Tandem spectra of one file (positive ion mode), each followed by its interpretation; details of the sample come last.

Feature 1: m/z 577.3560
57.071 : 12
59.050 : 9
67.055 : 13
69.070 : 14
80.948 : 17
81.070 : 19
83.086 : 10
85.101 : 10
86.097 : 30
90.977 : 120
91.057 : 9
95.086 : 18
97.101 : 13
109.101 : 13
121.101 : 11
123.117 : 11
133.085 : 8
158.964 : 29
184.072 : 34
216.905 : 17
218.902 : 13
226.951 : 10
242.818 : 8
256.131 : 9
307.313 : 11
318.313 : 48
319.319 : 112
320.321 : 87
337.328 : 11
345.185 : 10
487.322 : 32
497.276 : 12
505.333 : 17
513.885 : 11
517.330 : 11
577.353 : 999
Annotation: Fragments with one fitting formula: 97.101 C7H13+, 95.086 C7H11+, 86.097 C5H12N+, 85.101 C6H13+, 83.086 C6H11+, 81.070 C6H9+, 69.070 C5H9+, 67.055 C5H7+, 59.050 C3H7O+, 57.071 C4H9+. RT = 4159 s

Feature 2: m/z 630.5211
57.034 : 167 "C3H5O+"
57.071 : 51 "C4H9+"
59.050 : 810 "C3H7O+"
60.053 : 40
69.070 : 59 "C5H9+"
71.086 : 42 "C5H11+"
80.948 : 74
81.071 : 34
83.086 : 45 "C6H11+"
86.097 : 133 "C5H12N+"
87.045 : 48 "C4H7O2+"
89.060 : 185
90.063 : 42
90.977 : 350
95.086 : 40
99.081 : 47 "C6H11O+"
101.060 : 65 "C5H9O2+"
115.075 : 44 "C6H11O2+"
117.091 : 125 "C6H13O2+"
133.086 : 53
146.982 : 67
184.074 : 65 "C7H15KNO2+"
218.902 : 43
220.936 : 74
240.232 : 881 "C15H30NO+"
241.235 : 177
268.264 : 999 "C17H34NO+"
269.267 : 236
280.076 : 34
301.140 : 63
301.285 : 210
302.287 : 32
322.773 : 37
329.315 : 166
362.098 : 34
442.213 : 42
Annotation: Tentatively the lipid Cer 38:2;O2 (C38H73NO3, [M+K]+). Another ion of the same compound would help confirm this. Estimated probability 0.59. RT = 4160 s

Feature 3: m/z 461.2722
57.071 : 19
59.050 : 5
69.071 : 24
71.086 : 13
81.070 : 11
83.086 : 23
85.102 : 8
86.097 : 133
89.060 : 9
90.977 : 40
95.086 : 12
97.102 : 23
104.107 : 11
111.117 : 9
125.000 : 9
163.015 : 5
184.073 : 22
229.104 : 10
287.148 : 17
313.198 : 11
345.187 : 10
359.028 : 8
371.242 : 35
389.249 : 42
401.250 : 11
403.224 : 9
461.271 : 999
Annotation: Fragments with one fitting formula: 111.117 C8H15+, 104.107 C5H14NO+, 97.102 C7H13+, 95.086 C7H11+, 89.060 C4H9O2+, 86.097 C5H12N+, 85.102 C6H13+, 83.086 C6H11+, 81.070 C6H9+, 71.086 C5H11+. RT = 4161 s

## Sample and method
Species: Vulcanidas insolatus
Mass spectrometer: Q Exactive
Preparation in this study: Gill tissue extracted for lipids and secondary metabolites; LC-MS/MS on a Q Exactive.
Run details: material: gill tissue
Project: Bathymodiolus comp
